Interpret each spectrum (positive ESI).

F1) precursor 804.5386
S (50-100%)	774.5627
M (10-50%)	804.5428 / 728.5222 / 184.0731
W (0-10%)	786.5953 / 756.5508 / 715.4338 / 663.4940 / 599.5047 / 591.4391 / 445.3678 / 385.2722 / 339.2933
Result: Best ion formula, uncertain: C46H77NO8P+. The selected precursor is its M+2 isotope peak. Observed at 305 s.

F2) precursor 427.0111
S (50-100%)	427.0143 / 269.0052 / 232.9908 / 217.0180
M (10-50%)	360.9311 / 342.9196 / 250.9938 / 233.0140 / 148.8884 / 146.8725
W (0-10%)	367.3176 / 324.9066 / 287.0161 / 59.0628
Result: Tentative formulas, best first: C12H15N2O11S2+ (69% of fragment height); C15H18KO8P2+ (69% of fragment height). Observed at 262 s.

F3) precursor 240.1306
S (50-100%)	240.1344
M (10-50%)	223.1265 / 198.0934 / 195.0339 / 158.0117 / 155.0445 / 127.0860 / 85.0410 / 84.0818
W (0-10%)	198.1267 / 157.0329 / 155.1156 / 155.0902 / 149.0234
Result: Not annotated. Observed at 296 s.

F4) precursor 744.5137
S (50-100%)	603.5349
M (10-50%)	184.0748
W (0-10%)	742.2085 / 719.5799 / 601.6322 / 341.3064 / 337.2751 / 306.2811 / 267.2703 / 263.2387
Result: Tentative formulas, best first: C40H75NO9P+ (77% of fragment height). Observed at 417 s.

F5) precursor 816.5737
S (50-100%)	788.5981 / 787.5961 / 758.5697 [C42H81NO8P+] / 184.0740 [C5H15NO4P+]
M (10-50%)	788.5124 / 675.5340 [C38H76O7P+]
W (0-10%)	786.5892 / 745.4796 / 647.5002 / 631.5672 [C41H75O4+] / 603.5296 / 550.3304 / 186.0779 / 185.0770
Result: Best ion formula, uncertain: C44H83NO10P+. Observed at 386 s.

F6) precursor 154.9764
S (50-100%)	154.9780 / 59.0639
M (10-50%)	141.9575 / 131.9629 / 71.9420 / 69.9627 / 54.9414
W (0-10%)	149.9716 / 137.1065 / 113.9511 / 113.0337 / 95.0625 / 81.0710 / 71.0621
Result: Likely inorganic or metal-containing ion. Observed at 282 s.

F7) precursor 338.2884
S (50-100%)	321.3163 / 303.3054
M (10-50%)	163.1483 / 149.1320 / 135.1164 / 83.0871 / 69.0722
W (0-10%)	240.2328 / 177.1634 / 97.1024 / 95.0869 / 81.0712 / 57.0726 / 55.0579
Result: Fragments with one fitting formula: 163.1483 C12H19+, 149.1320 C11H17+, 135.1164 C10H15+. Observed at 284 s.

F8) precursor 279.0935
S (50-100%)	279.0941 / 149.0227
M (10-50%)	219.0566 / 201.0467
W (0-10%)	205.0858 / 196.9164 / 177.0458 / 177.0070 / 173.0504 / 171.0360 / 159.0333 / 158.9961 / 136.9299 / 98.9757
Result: Composition C18H16OP+; not identified further. Some main peaks are unassigned, so the spectrum may be mixed. Observed at 188 s.

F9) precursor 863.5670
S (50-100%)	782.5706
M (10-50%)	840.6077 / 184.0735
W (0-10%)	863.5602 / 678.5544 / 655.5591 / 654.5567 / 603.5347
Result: Best ion formula, uncertain: C45H84O13P+. A better scan would help confirm this. Observed at 356 s.

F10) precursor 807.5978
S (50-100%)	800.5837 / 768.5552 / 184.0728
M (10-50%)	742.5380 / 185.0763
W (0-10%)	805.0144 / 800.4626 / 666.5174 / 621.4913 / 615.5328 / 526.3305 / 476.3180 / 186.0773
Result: Best ion formula, uncertain: C43H85NO10P+. The selected precursor is its M+1 isotope peak. Observed at 340 s.

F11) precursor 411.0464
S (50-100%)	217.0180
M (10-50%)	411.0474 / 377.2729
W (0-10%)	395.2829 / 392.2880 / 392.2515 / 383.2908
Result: Tentative formulas, best first: C10H21O13P2+ (51% of fragment height). Observed at 263 s.

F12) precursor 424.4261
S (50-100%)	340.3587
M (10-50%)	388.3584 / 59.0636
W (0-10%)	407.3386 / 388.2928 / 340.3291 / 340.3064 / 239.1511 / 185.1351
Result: Tentative formulas, best first: C26H54N3O+ (36% of fragment height). Observed at 324 s.

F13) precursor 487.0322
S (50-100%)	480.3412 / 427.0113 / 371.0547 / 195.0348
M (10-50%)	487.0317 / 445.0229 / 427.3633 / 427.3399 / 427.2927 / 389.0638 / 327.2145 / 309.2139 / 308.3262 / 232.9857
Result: Mass differences fit C2H2O to 445.0229, C2H4O2 to 427.0113. Observed at 194 s.

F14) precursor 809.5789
S (50-100%)	809.5806 [C45H82N2O8P+ (precursor)]
M (10-50%)	184.0738 [C5H15NO4P+]
W (0-10%)	807.0192 / 806.5708 / 186.0779 / 185.0768
Result: Best ion formula, uncertain: C45H82N2O8P+. Another ion of the same compound would help confirm this. Observed at 353 s.

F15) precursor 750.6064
S (50-100%)	609.5239 [C34H74O6P+] / 390.2773 / 387.2898 [C25H39O3+] / 361.2745 [C23H37O3+]
M (10-50%)	364.2611 [C18H39NO4P+] / 359.2599 [C23H35O3+] / 184.0734 [C5H15NO4P+]
W (0-10%)	732.5325 / 510.2974 / 484.2826 / 392.2914 [C20H43NO4P+] / 292.3004 [C20H38N+] / 203.1778 / 185.0773
Result: A weak lead: PE O-36:0;O, C41H84NO8P, [M+H]+. Observed at 412 s.

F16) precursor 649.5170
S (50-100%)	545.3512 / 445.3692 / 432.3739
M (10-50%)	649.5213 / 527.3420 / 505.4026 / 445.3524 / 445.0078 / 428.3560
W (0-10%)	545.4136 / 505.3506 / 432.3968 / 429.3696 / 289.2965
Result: Best ion formula, uncertain: C43H69O4+. A better scan would help confirm this. Observed at 330 s.

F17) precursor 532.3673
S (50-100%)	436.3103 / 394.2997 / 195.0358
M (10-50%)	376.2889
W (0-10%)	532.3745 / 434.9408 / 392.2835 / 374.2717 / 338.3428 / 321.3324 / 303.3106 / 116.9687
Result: Tentative formulas, best first: C28H54NO6S+ (89% of fragment height). Observed at 271 s.

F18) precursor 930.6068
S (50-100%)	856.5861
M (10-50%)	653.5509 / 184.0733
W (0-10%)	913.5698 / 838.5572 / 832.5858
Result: Best ion formula, uncertain: C49H89NO13P+. Observed at 358 s.

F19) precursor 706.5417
S (50-100%)	627.5362
M (10-50%)	341.3055 [C21H41O3+] / 186.0775 / 185.0755 / 184.0726 [C5H15NO4P+]
W (0-10%)	704.3496 / 688.5704 / 395.3171 / 203.1790 / 187.0810
Result: Likely the lipid PC 30:0 (C38H76NO8P, [M+H]+). Observed at 349 s.

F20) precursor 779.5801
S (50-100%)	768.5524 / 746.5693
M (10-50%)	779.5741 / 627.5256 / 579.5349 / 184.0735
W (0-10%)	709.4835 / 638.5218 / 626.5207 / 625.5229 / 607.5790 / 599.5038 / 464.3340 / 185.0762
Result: Best ion formula, uncertain: C45H81NO7P+. The selected precursor is its M+1 isotope peak. Observed at 382 s.

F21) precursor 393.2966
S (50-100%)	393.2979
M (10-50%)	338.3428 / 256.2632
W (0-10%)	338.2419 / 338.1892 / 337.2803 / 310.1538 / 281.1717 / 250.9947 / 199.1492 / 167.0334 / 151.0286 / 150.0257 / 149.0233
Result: Composition C22H42NaO4+; not identified further. Another ion of the same compound would help confirm this. Observed at 251 s.

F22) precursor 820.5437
S (50-100%)	184.0732 [C5H15NO4P+]
M (10-50%)	806.5684 / 385.2748 [C25H37O3+]
W (0-10%)	635.5422 / 623.5063 / 550.3316 / 496.3379 / 478.3292 / 436.2846 / 338.3058 [C21H40NO2+] / 198.0889 / 184.8577 / 166.0629 / 125.0007
Result: A weak lead: PC 38:7;O, C46H78NO9P, [M+H]+. Observed at 366 s.

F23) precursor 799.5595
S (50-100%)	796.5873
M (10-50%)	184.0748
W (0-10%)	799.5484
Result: Best ion formula, uncertain: C43H80N2O9P+. Some main peaks are unassigned, so the spectrum may be mixed. Observed at 387 s.

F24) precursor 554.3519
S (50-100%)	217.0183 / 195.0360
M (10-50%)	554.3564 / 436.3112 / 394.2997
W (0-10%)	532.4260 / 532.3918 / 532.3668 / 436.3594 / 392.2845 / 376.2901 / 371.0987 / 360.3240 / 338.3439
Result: Tentative formulas, best first: C30H52NO6S+ (85% of fragment height). Observed at 271 s.

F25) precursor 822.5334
S (50-100%)	822.5327 [C45H77NO10P+ (precursor)] / 802.5391 / 637.5201
M (10-50%)	780.5542
W (0-10%)	764.5157 / 743.4632 [C43H68O8P+] / 623.4951 / 619.4698 / 597.4893 / 385.2754 / 327.2890 / 184.0735
Result: Best ion formula, uncertain: C45H77NO10P+. A better scan would help confirm this. Observed at 334 s.

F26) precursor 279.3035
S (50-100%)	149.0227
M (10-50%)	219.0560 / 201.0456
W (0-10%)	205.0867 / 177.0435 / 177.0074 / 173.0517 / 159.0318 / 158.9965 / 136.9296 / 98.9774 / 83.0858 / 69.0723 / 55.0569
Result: Composition C20H39+; not identified further. Some main peaks are unassigned, so the spectrum may be mixed. Observed at 221 s.

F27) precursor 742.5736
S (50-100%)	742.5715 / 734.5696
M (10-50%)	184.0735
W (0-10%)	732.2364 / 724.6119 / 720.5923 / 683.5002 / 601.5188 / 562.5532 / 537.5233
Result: Best ion formula, uncertain: C42H81NO7P+. Some main peaks are unassigned, so the spectrum may be mixed. Observed at 423 s.

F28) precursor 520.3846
S (50-100%)	369.3520 [C27H45+]
M (10-50%)	520.3858 [C31H54NO3S+ (precursor)] / 152.0373 [C4H10NO3S+]
W (0-10%)	259.2439 / 257.2267 / 243.2115 [C18H27+] / 217.1952 / 215.1812 / 203.1800 / 189.1651 / 175.1480 [C13H19+] / 161.1323 [C12H17+] / 149.1323 / 147.1156
Result: Best ion formula, uncertain: C31H54NO3S+. Observed at 315 s.

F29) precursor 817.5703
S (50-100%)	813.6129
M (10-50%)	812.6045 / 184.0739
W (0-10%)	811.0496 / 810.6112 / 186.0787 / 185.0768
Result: Best ion formula, uncertain: C43H82N2O10P+. Some main peaks are unassigned, so the spectrum may be mixed. Observed at 413 s.

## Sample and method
Organism: Rattus norvegicus
Preparation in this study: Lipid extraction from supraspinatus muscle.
Material: supraspinatus muscle
Health: rotator cuff tear
Time: 10 days after surgery
Setting: right shoulder
Dataset: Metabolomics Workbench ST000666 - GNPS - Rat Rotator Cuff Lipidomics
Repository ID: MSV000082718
